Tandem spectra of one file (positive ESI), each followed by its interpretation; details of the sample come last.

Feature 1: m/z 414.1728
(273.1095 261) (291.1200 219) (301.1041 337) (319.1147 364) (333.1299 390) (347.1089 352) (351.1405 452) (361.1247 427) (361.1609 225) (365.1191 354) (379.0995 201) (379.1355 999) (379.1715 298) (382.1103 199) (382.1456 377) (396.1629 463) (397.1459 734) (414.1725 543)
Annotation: Neutral losses: NH3 to 397.1459, H2O to 396.1629, CH4O to 382.1456, H2O + NH3 to 379.1355. Formula: undetermined. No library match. RT 4.1 min.

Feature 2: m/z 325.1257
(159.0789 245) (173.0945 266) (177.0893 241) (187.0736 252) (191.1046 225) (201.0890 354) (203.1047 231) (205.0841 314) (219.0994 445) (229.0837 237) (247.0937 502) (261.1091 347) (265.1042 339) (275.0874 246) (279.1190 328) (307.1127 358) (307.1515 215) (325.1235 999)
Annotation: C16H21O7+; most likely C16H20O7 as [M+H]+. No structure assigned. (p = 0.87). RT 4.1 min.
Peak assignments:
  159.0789: C11H11O+ (C5H10O6 lost)
  173.0945: C12H13O+ (C4H8O6 lost)
  177.0893: C11H13O2+ (C5H8O5 lost)
  187.0736: C12H11O2+ (C4H10O5 lost)
  191.1046: C12H15O2+ (C4H6O5 lost)
  201.0890: C13H13O2+ (C3H8O5 lost)
  203.1047: C13H15O2+ (C3H6O5 lost)
  205.0841: C12H13O3+ (C4H8O4 lost)
  219.0994: C13H15O3+ (C3H6O4 lost)
  229.0837: C14H13O3+ (C2H8O4 lost)
  247.0937: C14H15O4+ (C2H6O3 lost)
  261.1091: C15H17O4+ (CH2O2 + H2O lost)
  265.1042: C14H17O5+ (C2H4O2 lost)
  279.1190: C15H19O5+ (CH2O2 lost)
  325.1235: C16H21O7+ (precursor)

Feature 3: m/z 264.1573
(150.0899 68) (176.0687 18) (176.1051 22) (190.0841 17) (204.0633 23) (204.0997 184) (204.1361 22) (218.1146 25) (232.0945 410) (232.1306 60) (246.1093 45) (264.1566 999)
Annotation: C15H22NO3+; most likely C15H21NO3 as [M+H]+. No structure assigned. RT 4.1 min.

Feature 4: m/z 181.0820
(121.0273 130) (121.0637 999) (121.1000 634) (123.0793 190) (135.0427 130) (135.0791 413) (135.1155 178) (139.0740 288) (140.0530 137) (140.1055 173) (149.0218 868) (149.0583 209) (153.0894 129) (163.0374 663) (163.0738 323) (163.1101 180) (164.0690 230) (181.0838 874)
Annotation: Best ion formula, uncertain: C8H14NaO3+. The call may need more than this one scan. RT 4.2 min.

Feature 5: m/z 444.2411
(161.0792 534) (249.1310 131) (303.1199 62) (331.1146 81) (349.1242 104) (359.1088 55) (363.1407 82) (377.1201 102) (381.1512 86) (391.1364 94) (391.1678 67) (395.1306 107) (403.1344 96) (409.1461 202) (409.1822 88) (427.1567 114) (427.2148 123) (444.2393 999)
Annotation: Neutral losses: NH3 to 427.2148. Small ions: 161.0792 C7H13O4+. Formula: undetermined. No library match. RT 4.3 min.

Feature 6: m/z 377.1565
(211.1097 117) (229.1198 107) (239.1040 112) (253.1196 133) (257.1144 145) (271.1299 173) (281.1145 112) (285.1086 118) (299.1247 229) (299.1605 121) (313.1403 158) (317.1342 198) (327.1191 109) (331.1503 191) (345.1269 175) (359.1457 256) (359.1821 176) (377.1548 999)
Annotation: C20H25O7+; most likely C20H24O7 as [M+H]+. No structure assigned. (p = 0.79). RT 5.5 min.
Peak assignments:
  211.1097: C15H15O+ (C5H10O6 lost)
  229.1198: C15H17O2+ (C5H8O5 lost)
  239.1040: C16H15O2+ (C4H10O5 lost)
  253.1196: C17H17O2+ (C3H8O5 lost)
  257.1144: C16H17O3+ (C4H8O4 lost)
  271.1299: C17H19O3+ (C3H6O4 lost)
  281.1145: C18H17O3+ (C2H8O4 lost)
  285.1086: C17H17O4+ (C3H8O3 lost)
  299.1247: C18H19O4+ (C2H6O3 lost)
  299.1605: C19H23O3+ (CH2O4 lost)
  313.1403: C19H21O4+ (CH2O2 + H2O lost)
  327.1191: C19H19O5+ (CH6O2 lost)
  331.1503: C19H23O5+ (CH2O2 lost)
  359.1457: C20H23O6+ (H2O lost)
  377.1548: C20H25O7+ (precursor)

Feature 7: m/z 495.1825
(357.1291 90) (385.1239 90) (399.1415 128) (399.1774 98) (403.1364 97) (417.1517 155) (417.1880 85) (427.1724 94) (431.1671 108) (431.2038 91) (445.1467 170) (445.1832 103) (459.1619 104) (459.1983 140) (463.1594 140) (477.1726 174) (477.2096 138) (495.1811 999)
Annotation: Best ion formula, uncertain: C24H31O11+. RT 5.5 min.

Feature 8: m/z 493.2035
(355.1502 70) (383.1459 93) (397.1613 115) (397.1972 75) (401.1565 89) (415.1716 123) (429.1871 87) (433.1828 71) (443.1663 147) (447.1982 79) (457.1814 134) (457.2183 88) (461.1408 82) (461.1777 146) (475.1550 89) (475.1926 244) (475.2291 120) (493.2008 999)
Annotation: Best ion formula, uncertain: C25H33O10+. (p = 0.78). RT 5.9 min.
Peak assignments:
  355.1502: C21H23O5+ (C4H10O5 lost)
  383.1459: C22H23O6+ (C3H10O4 lost)
  397.1613: C23H25O6+ (C2H8O4 lost)
  397.1972: C24H29O5+ (CH4O5 lost)
  401.1565: C22H25O7+ (C3H8O3 lost)
  415.1716: C23H27O7+ (C2H6O3 lost)
  429.1871: C24H29O7+ (CH2O2 + H2O lost)
  443.1663: C24H27O8+ (CH6O2 lost)
  447.1982: C24H31O8+ (CH2O2 lost)
  457.1814: C25H29O8+ (2 H2O lost)
  475.1926: C25H31O9+ (H2O lost)
  493.2008: C25H33O10+ (precursor)

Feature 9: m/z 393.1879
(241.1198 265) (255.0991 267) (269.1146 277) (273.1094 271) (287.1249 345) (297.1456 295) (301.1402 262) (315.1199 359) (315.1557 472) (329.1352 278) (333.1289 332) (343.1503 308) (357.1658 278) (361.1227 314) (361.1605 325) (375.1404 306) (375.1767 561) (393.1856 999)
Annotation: C21H29O7+; most likely C21H28O7 as [M+H]+. No structure assigned. (p = 0.87). RT 6.0 min.
Peak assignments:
  241.1198: C16H17O2+ (C5H12O5 lost)
  273.1094: C16H17O4+ (C5H12O3 lost)
  287.1249: C17H19O4+ (C4H10O3 lost)
  297.1456: C19H21O3+ (C2H8O4 lost)
  301.1402: C18H21O4+ (C3H8O3 lost)
  315.1199: C18H19O5+ (C3H10O2 lost)
  315.1557: C19H23O4+ (C2H6O3 lost)
  329.1352: C19H21O5+ (C2H8O2 lost)
  343.1503: C20H23O5+ (CH6O2 lost)
  357.1658: C21H25O5+ (2 H2O lost)
  361.1605: C20H25O6+ (CH4O lost)
  375.1767: C21H27O6+ (H2O lost)
  393.1856: C21H29O7+ (precursor)

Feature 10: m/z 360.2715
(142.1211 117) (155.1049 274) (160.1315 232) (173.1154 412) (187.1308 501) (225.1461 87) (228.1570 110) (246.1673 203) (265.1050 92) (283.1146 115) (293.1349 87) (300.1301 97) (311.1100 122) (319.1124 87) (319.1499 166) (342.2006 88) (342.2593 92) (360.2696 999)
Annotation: Formula candidates: C19H38NO5+ (50% of fragment height). If right, neutral C19H37NO5, [M+H]+. If C19H38NO5+: assigned ions: 246.1673 C12H24NO4+, 228.1570 C12H22NO3+, 187.1308 C10H19O3+, 173.1154 C9H17O3+, 160.1315 C8H18NO2+, 155.1049 C9H15O2+, 142.1211 C8H16NO+. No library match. RT 6.3 min.

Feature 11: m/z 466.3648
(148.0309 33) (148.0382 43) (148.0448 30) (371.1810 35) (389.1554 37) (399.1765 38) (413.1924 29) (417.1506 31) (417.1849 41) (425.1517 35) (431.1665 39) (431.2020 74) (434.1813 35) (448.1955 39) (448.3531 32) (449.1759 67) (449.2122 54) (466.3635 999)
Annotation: Neutral losses: H2O to 448.3531. Formula: undetermined. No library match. RT 7.2 min.

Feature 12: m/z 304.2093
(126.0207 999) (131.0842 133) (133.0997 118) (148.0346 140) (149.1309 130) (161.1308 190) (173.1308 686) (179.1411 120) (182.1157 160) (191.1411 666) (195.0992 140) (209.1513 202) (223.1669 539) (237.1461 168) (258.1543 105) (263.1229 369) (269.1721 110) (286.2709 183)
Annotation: C15H30NO5+; most likely C15H26O5 as [M+NH4]+. No structure assigned. (p = 0.96). RT 7.2 min.
Peak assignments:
  131.0842: C10H11+ (C5H19NO5 lost)
  133.0997: C10H13+ (C5H17NO5 lost)
  149.1309: C11H17+ (C4H13NO5 lost)
  161.1308: C12H17+ (C3H13NO5 lost)
  173.1308: C13H17+ (C2H13NO5 lost)
  179.1411: C12H19O+ (C3H11NO4 lost)
  191.1411: C13H19O+ (C2H11NO4 lost)
  209.1513: C13H21O2+ (C2H9NO3 lost)
  223.1669: C14H23O2+ (CH7NO3 lost)
  237.1461: C14H21O3+ (CH9NO2 lost)
  269.1721: C15H25O4+ (H2O + NH3 lost)

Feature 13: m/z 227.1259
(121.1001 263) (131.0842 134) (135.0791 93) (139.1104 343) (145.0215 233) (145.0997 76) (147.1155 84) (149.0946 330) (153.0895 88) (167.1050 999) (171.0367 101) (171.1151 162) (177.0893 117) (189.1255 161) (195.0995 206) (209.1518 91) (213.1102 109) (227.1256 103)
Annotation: C12H19O4+; most likely C12H18O4 as [M+H]+. No structure assigned. A better scan would help confirm this. (p = 0.92). RT 7.2 min.
Peak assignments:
  121.1001: C9H13+ (C3H6O4 lost)
  131.0842: C10H11+ (C2H8O4 lost)
  135.0791: C9H11O+ (C3H8O3 lost)
  139.1104: C9H15O+ (C3H4O3 lost)
  145.0997: C11H13+ (CH6O4 lost)
  147.1155: C11H15+ (CH4O4 lost)
  149.0946: C10H13O+ (C2H6O3 lost)
  153.0895: C9H13O2+ (C3H6O2 lost)
  167.1050: C10H15O2+ (C2H4O2 lost)
  177.0893: C11H13O2+ (CH6O2 lost)
  195.0995: C11H15O3+ (CH4O lost)
  213.1102: C11H17O4+ (CH2 lost)
  227.1256: C12H19O4+ (precursor)

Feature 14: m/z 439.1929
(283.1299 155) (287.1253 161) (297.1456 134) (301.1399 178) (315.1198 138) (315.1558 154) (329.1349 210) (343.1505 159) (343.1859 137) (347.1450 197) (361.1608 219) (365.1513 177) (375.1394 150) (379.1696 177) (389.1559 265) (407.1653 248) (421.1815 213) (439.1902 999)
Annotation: C22H31O9+; most likely C22H30O9 as [M+H]+. No structure assigned. (p = 0.82). RT 7.3 min.
Peak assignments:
  287.1253: C17H19O4+ (C5H12O5 lost)
  297.1456: C19H21O3+ (C3H10O6 lost)
  301.1399: C18H21O4+ (C4H10O5 lost)
  315.1558: C19H23O4+ (C3H8O5 lost)
  329.1349: C19H21O5+ (C3H10O4 lost)
  343.1505: C20H23O5+ (C2H8O4 lost)
  347.1450: C19H23O6+ (C3H8O3 lost)
  361.1608: C20H25O6+ (C2H6O3 lost)
  375.1394: C20H23O7+ (C2H8O2 lost)
  389.1559: C21H25O7+ (CH6O2 lost)
  407.1653: C21H27O8+ (CH4O lost)
  421.1815: C22H29O8+ (H2O lost)
  439.1902: C22H31O9+ (precursor)

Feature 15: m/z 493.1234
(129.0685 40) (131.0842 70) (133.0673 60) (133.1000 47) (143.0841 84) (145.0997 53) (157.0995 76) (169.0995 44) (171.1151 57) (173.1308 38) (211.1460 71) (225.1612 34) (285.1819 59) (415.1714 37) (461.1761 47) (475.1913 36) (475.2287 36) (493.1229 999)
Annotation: Small ions: 173.1308 C13H17+, 171.1151 C13H15+, 169.0995 C13H13+, 157.0995 C12H13+, 145.0997 C11H13+, 143.0841 C11H11+, 133.1000 C10H13+, 131.0842 C10H11+, 129.0685 C10H9+. Formula candidates: C22H25N2O9S+ (78% of fragment height); C30H21O7+ (67% of fragment height). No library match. RT 7.3 min.

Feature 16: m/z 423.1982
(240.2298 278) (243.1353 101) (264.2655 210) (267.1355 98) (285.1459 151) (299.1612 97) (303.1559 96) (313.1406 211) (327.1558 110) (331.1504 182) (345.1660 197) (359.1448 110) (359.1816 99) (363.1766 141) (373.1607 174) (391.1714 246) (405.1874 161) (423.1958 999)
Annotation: C22H31O8+; most likely C22H30O8 as [M+H]+. No structure assigned. (p = 0.88). RT 7.8 min.
Peak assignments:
  243.1353: C16H19O2+ (C6H12O6 lost)
  285.1459: C18H21O3+ (C4H10O5 lost)
  299.1612: C19H23O3+ (C3H8O5 lost)
  303.1559: C18H23O4+ (C4H8O4 lost)
  313.1406: C19H21O4+ (C3H10O4 lost)
  327.1558: C20H23O4+ (C2H8O4 lost)
  331.1504: C19H23O5+ (C3H8O3 lost)
  345.1660: C20H25O5+ (C2H6O3 lost)
  359.1448: C20H23O6+ (C2H8O2 lost)
  359.1816: C21H27O5+ (CH2O2 + H2O lost)
  363.1766: C20H27O6+ (C2H4O2 lost)
  373.1607: C21H25O6+ (CH6O2 lost)
  391.1714: C21H27O7+ (CH4O lost)
  405.1874: C22H29O7+ (H2O lost)
  423.1958: C22H31O8+ (precursor)

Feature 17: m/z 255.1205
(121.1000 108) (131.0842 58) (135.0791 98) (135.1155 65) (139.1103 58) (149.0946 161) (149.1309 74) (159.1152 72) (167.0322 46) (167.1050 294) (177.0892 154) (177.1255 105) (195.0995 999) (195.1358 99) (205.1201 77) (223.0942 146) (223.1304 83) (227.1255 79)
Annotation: C13H19O5+; most likely C13H18O5 as [M+H]+. No structure assigned. (p = 0.79). RT 7.9 min.
Peak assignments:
  121.1000: C9H13+ (C4H6O5 lost)
  131.0842: C10H11+ (C3H8O5 lost)
  135.0791: C9H11O+ (C4H8O4 lost)
  135.1155: C10H15+ (C3H4O5 lost)
  139.1103: C9H15O+ (C4H4O4 lost)
  149.0946: C10H13O+ (C3H6O4 lost)
  149.1309: C11H17+ (C2H2O5 lost)
  159.1152: C12H15+ (CH4O5 lost)
  167.0322: C8H7O4+ (C5H12O lost)
  167.1050: C10H15O2+ (C3H4O3 lost)
  177.0892: C11H13O2+ (C2H6O3 lost)
  177.1255: C12H17O+ (CH2O4 lost)
  195.0995: C11H15O3+ (C2H4O2 lost)
  223.0942: C12H15O4+ (CH4O lost)
  227.1255: C12H19O4+ (CO lost)

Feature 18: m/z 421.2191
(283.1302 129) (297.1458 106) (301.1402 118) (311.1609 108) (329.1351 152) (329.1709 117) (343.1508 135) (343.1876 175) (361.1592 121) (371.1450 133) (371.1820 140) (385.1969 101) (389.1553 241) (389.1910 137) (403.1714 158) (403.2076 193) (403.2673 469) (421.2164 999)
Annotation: Neutral losses: H2O to 403.2076, 2 H2O to 385.1969. Formula: undetermined. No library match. RT 7.9 min.

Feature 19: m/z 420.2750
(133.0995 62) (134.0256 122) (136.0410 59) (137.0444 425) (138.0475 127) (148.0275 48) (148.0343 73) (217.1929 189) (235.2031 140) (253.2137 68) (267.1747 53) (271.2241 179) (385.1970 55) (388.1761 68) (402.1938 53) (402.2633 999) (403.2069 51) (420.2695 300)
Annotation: Neutral losses: H2O to 402.2633. Small ions: 137.0444 C5H5N4O+, 133.0995 C10H13+. Formula: undetermined. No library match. RT 7.9 min.

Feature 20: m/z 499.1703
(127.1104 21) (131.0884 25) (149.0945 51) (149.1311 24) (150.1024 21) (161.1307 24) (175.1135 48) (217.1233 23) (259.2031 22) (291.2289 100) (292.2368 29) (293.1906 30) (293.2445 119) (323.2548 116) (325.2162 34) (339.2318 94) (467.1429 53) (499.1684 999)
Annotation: Neutral losses: CH4O to 467.1429. Small ions: 161.1307 C12H17+, 149.1311 C11H17+, 149.0945 C10H13O+, 127.1104 C8H15O+. Formula: undetermined. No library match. RT 8.2 min.

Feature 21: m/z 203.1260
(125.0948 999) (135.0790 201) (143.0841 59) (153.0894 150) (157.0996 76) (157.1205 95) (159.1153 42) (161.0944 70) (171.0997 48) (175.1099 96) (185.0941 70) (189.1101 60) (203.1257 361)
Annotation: Tentatively COC(=O)CCCCCCCC(=O)O or a related isomer (C10H18O4, [M+H]+). (p = 0.50). RT 8.2 min.
Possible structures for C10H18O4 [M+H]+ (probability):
  COC(=O)CCCCCCCC(=O)O 23%
  Sebacic acid, O=C(O)CCCCCCCCC(=O)O 9%
  something else 68%
Peak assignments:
  125.0948: C8H13O+ (C2H6O3 lost)
  135.0790: C9H11O+ (CH8O3 lost)
  153.0894: C9H13O2+ (CH6O2 lost)
  157.1205: C9H17O2+ (CH2O2 lost)
  171.0997: C9H15O3+ (CH4O lost)
  189.1101: C9H17O4+ (CH2 lost)
  203.1257: C10H19O4+ (precursor)

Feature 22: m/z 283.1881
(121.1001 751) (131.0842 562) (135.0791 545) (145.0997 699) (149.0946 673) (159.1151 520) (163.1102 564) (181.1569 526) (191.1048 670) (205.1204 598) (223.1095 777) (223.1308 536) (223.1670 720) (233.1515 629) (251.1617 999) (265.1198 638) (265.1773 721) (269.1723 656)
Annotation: C16H27O4+; most likely C16H26O4 as [M+H]+. No structure assigned. (p = 0.85). RT 8.3 min.
Peak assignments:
  121.1001: C9H13+ (C7H14O4 lost)
  131.0842: C10H11+ (C6H16O4 lost)
  135.0791: C9H11O+ (C7H16O3 lost)
  145.0997: C11H13+ (C5H14O4 lost)
  149.0946: C10H13O+ (C6H14O3 lost)
  163.1102: C11H15O+ (C5H12O3 lost)
  181.1569: C12H21O+ (C4H6O3 lost)
  205.1204: C13H17O2+ (C3H10O2 lost)
  223.1308: C13H19O3+ (C3H8O lost)
  223.1670: C14H23O2+ (C2H4O2 lost)
  233.1515: C15H21O2+ (CH6O2 lost)
  251.1617: C15H23O3+ (CH4O lost)
  265.1773: C16H25O3+ (H2O lost)
  269.1723: C15H25O4+ (CH2 lost)

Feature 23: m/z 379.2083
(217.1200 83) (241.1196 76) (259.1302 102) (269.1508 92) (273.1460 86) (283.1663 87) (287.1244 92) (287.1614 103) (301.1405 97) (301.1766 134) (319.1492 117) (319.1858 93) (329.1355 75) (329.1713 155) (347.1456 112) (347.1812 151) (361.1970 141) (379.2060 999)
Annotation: C21H31O6+; most likely C21H30O6 as [M+H]+. No structure assigned. (p = 0.71). RT 8.4 min.
Peak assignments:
  217.1200: C14H17O2+ (C7H14O4 lost)
  259.1302: C16H19O3+ (C5H12O3 lost)
  269.1508: C18H21O2+ (C3H10O4 lost)
  273.1460: C17H21O3+ (C4H10O3 lost)
  283.1663: C19H23O2+ (C2H8O4 lost)
  287.1614: C18H23O3+ (C3H8O3 lost)
  301.1405: C18H21O4+ (C3H10O2 lost)
  301.1766: C19H25O3+ (C2H6O3 lost)
  329.1713: C20H25O4+ (CH6O2 lost)
  347.1812: C20H27O5+ (CH4O lost)
  361.1970: C21H29O5+ (H2O lost)
  379.2060: C21H31O6+ (precursor)

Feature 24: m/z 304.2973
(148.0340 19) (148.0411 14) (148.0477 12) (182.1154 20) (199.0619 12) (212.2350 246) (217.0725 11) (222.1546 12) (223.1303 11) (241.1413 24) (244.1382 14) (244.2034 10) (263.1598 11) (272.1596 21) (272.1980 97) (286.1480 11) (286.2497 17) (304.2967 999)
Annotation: Best ion formula, uncertain: C21H38N+. Likely class: Benzene and substituted derivatives. (p = 0.89). RT 8.9 min.
Peak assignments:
  212.2350: C14H30N+ (C7H8 lost)
  304.2967: C21H38N+ (precursor)

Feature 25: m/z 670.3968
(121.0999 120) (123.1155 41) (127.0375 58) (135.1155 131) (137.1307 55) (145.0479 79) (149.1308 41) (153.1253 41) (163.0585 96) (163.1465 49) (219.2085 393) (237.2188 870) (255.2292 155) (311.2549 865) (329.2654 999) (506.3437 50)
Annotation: Small ions: 163.0585 C6H11O5+, 145.0479 C6H9O4+, 137.1307 C10H17+, 135.1155 C10H15+, 127.0375 C6H7O3+, 121.0999 C9H13+. Formula candidates: C31H60NO14+ (95% of fragment height). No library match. RT 9.0 min.

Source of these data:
Listed for the study as a whole: Synechococcus, environmental samples
Acquired on: Orbitrap Fusion
Preparation in this study: Solid-phase extraction (PPL) of marine DOM; LC-MS/MS in positive mode on an Orbitrap Fusion.
Material: algal extract diluted in marine DOM
Method: positive mode MS2, Orbitrap Fusion
Study: DOM Interlab-LCMS 2021 - lab20
